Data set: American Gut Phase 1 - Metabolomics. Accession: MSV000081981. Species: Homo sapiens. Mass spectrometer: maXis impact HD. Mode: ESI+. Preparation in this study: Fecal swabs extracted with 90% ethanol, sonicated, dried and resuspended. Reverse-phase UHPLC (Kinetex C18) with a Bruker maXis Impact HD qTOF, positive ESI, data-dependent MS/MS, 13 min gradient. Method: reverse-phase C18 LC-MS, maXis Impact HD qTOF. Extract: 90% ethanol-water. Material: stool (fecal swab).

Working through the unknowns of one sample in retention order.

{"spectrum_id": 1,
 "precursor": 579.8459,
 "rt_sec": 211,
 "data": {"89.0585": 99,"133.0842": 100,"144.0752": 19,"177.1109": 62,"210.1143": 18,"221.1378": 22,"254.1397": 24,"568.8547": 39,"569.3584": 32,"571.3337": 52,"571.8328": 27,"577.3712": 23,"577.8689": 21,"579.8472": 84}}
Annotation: Low-mass fragments fit 144.0752 C5H10N3O2+, 89.0585 C4H9O2+.

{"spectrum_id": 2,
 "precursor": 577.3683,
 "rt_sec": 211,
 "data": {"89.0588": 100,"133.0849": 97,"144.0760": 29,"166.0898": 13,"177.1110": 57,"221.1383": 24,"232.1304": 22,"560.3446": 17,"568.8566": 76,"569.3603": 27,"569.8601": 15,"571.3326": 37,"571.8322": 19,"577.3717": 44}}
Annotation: Low-mass fragments fit 133.0849 C6H13O3+, 89.0588 C4H9O2+.

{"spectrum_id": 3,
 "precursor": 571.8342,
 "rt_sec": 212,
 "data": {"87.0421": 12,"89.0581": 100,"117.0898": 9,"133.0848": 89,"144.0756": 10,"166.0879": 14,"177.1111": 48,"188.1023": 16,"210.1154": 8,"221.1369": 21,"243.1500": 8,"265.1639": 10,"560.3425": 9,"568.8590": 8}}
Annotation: Low-mass fragments fit 144.0756 C5H10N3O2+, 133.0848 C6H13O3+.

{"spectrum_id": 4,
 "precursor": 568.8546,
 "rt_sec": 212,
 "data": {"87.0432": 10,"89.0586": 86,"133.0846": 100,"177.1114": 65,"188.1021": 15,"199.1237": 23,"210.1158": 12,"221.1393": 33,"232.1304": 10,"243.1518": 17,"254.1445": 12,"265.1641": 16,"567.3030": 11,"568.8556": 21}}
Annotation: Low-mass fragments fit 89.0586 C4H9O2+, 87.0432 C4H7O2+.

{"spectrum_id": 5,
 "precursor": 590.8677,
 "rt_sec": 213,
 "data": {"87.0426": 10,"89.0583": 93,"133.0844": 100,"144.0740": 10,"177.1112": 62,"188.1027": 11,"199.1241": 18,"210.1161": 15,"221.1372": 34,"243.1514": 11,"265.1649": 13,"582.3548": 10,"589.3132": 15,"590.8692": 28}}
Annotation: Low-mass fragments fit 89.0583 C4H9O2+, 87.0426 C4H7O2+.

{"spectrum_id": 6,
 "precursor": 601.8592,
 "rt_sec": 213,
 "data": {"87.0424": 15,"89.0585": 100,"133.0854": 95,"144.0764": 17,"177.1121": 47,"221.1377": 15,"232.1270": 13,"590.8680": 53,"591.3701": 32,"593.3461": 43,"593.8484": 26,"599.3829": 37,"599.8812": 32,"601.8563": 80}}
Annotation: Low-mass fragments fit 133.0854 C6H13O3+, 89.0585 C4H9O2+.

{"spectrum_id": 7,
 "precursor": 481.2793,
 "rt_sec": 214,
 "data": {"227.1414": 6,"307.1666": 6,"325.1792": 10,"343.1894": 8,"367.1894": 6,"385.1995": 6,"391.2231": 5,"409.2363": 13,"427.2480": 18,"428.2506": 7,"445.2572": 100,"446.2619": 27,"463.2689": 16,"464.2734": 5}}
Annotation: Ion formula probably C26H41O8+.

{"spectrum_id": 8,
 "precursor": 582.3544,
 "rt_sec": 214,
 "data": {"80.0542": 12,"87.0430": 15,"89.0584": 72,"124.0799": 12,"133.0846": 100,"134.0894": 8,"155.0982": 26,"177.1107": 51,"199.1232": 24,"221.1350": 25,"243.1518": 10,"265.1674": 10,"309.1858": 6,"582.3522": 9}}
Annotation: Low-mass fragments fit 89.0584 C4H9O2+, 87.0430 C4H7O2+.

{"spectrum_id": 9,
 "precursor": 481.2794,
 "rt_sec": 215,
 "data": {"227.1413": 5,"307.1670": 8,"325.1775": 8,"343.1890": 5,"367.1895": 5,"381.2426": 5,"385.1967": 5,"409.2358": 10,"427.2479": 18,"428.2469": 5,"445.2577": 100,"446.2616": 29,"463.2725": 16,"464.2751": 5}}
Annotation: Ion formula probably C26H41O8+.

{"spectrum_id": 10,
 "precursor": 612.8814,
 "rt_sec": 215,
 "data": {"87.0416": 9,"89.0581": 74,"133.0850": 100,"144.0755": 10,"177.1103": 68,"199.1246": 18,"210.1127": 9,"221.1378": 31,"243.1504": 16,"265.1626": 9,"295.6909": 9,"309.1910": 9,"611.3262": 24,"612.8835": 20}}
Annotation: Low-mass fragments fit 144.0755 C5H10N3O2+, 133.0850 C6H13O3+.

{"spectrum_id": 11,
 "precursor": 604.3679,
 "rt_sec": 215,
 "data": {"87.0427": [16, "C4H7O2+"],"89.0587": [88, "C4H9O2+"],"102.0670": 15,"124.0791": 12,"131.0671": 11,"133.0842": [100, "C6H13O3+"],"155.0984": 16,"177.1103": [68, "C8H17O4+"],"199.1239": 33,"221.1388": [45, "C13H19NO2+•"],"243.1483": 19,"265.1608": 16,"601.8590": 13,"602.3648": 11}}
Annotation: Ion formula probably C30H54NO11+. A better scan would help confirm this.

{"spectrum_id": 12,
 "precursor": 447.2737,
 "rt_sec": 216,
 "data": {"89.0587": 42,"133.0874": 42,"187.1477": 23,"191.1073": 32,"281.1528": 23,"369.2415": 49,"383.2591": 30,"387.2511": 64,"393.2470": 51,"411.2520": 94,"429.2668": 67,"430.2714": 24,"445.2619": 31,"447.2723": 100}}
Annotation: Ion formula probably C26H39O6+. A better scan would help confirm this.

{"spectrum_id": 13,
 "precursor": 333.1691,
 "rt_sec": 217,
 "data": {"121.0630": [55, "C8H9O+"],"135.0751": 23,"147.0822": 15,"159.0714": 12,"171.0814": 13,"173.0938": [16, "C12H13O+"],"227.1424": 29,"251.1424": 19,"269.1522": [70, "C18H21O2+ loss of CH2O2 + H2O"],"270.1590": [16, "C18H22O2+•"],"287.1624": [100, "C18H23O3+ loss of CH2O2"],"288.1647": 17,"297.1477": 13,"333.1683": [54, "C19H25O5+ precursor"]}}
Annotation: Composition C19H25O5+; not identified further. A better scan would help confirm this.

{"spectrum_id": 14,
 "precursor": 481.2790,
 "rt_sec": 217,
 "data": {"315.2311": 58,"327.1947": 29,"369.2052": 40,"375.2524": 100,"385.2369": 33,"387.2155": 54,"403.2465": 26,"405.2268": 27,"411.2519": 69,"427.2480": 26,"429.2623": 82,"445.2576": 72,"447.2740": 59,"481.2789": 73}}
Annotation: Unknown.

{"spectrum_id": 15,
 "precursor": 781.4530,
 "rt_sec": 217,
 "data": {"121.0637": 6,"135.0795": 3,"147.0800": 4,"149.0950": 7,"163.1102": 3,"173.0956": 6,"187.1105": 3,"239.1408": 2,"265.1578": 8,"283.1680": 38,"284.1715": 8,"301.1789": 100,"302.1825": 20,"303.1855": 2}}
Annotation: Low-mass fragments fit 149.0950 C10H13O+, 121.0637 C8H9O+.

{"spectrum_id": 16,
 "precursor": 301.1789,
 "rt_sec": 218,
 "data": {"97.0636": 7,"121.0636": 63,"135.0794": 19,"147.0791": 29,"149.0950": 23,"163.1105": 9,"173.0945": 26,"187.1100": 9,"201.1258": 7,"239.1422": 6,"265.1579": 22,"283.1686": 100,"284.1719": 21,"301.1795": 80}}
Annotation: Low-mass fragments fit 163.1105 C11H15O+, 149.0950 C10H13O+, 135.0794 C9H11O+, 121.0636 C8H9O+.

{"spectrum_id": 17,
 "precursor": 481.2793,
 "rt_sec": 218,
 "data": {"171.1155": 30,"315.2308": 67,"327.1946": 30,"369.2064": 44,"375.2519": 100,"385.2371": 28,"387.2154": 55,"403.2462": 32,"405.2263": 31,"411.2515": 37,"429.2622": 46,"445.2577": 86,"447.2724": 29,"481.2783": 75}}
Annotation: Neutral losses: 2 H2O to 445.2577. Low-mass fragments fit 171.1155 C13H15+.

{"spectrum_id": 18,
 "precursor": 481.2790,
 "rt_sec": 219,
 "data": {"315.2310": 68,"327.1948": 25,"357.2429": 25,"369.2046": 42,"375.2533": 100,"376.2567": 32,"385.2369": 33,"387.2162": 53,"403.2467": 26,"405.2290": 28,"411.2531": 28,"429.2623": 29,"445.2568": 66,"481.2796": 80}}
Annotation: Neutral losses: 2 H2O to 445.2568.

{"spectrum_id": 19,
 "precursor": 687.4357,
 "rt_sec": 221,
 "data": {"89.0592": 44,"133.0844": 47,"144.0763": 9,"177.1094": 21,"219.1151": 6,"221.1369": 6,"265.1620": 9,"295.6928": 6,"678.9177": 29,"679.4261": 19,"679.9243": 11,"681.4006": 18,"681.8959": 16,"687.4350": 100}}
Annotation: Low-mass fragments fit 89.0592 C4H9O2+.

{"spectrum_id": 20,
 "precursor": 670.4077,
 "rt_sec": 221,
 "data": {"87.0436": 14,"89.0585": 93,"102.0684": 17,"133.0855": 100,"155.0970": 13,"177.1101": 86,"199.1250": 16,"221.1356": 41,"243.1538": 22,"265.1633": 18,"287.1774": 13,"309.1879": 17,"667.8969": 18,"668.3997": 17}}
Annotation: Low-mass fragments fit 133.0855 C6H13O3+, 89.0585 C4H9O2+, 87.0436 C4H7O2+.

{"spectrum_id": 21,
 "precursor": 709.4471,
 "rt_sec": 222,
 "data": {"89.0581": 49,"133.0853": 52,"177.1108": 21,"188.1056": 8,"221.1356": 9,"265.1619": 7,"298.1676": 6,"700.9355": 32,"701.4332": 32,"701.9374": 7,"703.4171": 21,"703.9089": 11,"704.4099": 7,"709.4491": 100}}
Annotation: Low-mass fragments fit 133.0853 C6H13O3+.

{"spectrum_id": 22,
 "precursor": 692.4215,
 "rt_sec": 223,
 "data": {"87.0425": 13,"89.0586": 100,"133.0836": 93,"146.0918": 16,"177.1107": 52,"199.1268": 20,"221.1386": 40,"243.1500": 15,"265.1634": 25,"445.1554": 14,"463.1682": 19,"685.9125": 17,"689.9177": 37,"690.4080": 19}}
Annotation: Ion formula probably C34H62NO13+. A better scan would help confirm this.

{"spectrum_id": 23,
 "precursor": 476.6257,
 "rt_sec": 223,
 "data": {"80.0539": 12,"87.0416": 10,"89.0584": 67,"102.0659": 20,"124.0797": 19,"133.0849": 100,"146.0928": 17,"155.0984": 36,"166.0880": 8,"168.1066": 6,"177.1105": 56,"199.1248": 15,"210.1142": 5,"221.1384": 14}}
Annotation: Low-mass fragments fit 133.0849 C6H13O3+, 89.0584 C4H9O2+.

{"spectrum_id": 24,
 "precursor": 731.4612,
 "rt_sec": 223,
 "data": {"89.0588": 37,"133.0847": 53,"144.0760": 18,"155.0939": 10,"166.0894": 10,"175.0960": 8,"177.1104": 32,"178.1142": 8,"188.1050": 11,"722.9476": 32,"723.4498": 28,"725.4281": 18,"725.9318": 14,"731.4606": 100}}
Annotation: Low-mass fragments fit 133.0847 C6H13O3+, 89.0588 C4H9O2+.

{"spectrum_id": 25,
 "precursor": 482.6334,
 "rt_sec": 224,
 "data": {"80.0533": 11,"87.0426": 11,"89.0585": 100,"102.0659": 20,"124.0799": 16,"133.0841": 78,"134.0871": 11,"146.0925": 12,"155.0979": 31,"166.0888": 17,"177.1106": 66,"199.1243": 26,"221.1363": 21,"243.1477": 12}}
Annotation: Low-mass fragments fit 89.0585 C4H9O2+, 87.0426 C4H7O2+.

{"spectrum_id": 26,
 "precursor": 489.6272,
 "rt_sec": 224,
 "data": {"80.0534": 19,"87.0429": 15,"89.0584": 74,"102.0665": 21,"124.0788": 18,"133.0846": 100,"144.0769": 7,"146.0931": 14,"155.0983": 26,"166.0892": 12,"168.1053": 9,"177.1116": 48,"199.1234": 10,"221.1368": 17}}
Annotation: Low-mass fragments fit 133.0846 C6H13O3+, 89.0584 C4H9O2+, 87.0429 C4H7O2+.

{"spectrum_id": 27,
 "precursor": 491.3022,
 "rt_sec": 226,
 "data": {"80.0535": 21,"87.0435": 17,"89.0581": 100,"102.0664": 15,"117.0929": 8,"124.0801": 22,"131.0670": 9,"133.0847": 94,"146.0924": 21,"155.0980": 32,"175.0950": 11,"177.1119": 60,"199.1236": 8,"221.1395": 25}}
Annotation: Low-mass fragments fit 133.0847 C6H13O3+, 87.0435 C4H7O2+.

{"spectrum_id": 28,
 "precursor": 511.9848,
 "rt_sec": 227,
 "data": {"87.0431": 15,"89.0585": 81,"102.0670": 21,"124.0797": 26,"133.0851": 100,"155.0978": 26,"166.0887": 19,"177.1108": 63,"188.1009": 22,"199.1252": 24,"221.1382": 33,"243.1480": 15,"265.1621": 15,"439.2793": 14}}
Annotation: Low-mass fragments fit 133.0851 C6H13O3+, 89.0585 C4H9O2+, 87.0431 C4H7O2+.

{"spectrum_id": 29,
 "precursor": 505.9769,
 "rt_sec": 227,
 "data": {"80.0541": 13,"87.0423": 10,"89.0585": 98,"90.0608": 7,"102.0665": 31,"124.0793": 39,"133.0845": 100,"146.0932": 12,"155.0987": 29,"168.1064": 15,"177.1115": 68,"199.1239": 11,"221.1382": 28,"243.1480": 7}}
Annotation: Low-mass fragments fit 89.0585 C4H9O2+.
